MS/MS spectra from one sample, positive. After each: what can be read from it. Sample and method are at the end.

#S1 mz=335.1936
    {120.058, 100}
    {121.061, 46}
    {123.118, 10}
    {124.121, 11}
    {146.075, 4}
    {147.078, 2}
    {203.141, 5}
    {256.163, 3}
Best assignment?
Fragments with one fitting formula: 123.118 C9H15+. Tentative formulas, best first: C18H27N2O4+ 0.34. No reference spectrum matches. Observed at 12.8 min.

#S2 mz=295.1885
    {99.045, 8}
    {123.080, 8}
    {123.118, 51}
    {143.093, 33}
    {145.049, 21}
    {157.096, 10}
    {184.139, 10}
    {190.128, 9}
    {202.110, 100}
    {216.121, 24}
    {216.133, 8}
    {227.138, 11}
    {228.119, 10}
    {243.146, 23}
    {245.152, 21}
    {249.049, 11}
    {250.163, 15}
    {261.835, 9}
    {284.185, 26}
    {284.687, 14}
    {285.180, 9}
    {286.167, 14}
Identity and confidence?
Fragments with one fitting formula: 123.118 C9H15+. Formula: undetermined. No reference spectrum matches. Observed at 13.0 min.

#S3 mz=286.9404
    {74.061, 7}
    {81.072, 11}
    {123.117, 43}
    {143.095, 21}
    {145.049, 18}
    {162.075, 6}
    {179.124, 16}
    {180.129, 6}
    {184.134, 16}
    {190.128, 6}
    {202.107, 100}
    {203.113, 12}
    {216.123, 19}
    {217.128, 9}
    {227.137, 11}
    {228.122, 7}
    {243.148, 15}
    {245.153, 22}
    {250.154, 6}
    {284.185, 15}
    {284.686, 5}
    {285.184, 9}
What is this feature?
Fragments with one fitting formula: 81.072 C6H9+, 74.061 C3H8NO+. Formula: undetermined. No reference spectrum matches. Observed at 12.9 min.

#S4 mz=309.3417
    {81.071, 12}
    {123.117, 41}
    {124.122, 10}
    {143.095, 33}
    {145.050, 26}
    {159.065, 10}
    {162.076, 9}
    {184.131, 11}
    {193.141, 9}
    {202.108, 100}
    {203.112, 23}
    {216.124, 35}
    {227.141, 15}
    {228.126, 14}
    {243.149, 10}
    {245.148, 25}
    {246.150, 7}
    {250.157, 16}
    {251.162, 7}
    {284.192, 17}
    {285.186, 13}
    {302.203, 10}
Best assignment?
Fragments with one fitting formula: 81.071 C6H9+. Formula: undetermined. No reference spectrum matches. Observed at 12.9 min.

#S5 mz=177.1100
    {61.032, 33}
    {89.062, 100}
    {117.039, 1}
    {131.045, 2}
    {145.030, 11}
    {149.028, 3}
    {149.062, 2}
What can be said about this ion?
The ion is C8H17O4+. Possibly formed in the source. Some main peaks are unassigned, so the spectrum may be mixed. Observed at 13.0 min.

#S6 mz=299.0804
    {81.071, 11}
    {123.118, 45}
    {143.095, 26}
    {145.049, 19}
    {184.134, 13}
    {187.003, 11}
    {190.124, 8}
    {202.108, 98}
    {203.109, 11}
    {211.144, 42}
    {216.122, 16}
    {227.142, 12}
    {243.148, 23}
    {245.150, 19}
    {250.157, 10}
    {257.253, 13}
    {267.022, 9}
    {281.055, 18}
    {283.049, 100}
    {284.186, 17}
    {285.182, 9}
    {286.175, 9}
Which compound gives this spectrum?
Fragments with one fitting formula: 123.118 C9H15+, 81.071 C6H9+. Formula: undetermined. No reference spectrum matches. Observed at 12.9 min.

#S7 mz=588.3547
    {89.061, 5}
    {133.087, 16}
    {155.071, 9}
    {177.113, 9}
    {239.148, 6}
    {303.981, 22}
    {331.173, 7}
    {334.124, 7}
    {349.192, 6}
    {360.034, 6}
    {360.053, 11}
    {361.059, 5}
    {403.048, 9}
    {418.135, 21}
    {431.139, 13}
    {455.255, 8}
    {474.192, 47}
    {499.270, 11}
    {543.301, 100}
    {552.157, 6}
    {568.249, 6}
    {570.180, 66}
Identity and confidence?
Ion formula probably C26H54NO13+. The call may need more than this one scan. Observed at 12.8 min.

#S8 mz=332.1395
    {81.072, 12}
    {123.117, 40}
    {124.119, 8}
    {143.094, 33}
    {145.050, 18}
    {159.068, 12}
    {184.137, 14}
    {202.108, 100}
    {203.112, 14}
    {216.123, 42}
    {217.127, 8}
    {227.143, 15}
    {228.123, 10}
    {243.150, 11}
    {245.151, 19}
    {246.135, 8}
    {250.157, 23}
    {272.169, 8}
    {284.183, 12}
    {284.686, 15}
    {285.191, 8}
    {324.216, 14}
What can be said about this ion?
Fragments with one fitting formula: 81.072 C6H9+. Formula: undetermined. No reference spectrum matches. Observed at 13.1 min.

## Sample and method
Acquired on: TripleTOF 5600
Sample metadata: run type: medium control; treatment: 1 M NaCl (optimal); material: culture medium; method: TripleTOF 5600+ positive, Phenyl-Hexyl nanoLC
Title: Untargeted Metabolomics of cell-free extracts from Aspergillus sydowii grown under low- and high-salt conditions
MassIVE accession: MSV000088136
